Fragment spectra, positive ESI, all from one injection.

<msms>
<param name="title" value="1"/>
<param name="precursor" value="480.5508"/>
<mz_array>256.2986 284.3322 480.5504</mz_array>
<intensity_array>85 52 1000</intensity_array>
<ann>"C17H38N+" "C19H42N+" "precursor"</ann>
</msms>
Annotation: The ion is C33H70N+. This scan alone may not settle the call. RT 11.0 min.
Possible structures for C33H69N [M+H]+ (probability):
- N-hexadecyl-N-methylhexadecan-1-amine, CCCCCCCCCCCCCCCCN(C)CCCCCCCCCCCCCCCC 0.29
- CCC(CCCC(C)CCCC(C)C)CCN(C)CCC(CC)CCCC(C)CCCC(C)C 0.03
- none of these 0.68

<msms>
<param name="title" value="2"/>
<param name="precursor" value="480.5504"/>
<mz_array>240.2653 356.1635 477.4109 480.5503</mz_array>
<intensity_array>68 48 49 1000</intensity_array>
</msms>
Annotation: Ion formula probably C33H70N+. RT 11.5 min.

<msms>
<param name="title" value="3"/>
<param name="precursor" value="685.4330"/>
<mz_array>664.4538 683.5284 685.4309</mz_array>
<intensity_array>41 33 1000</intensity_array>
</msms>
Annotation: Ion formula probably C42H63NaO4P+. This ion alone may not settle the call. RT 11.7 min.

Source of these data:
Organism: Cyanobacteria
MS platform: maXis
Study: Cyanobacteria Plate 32 33 34
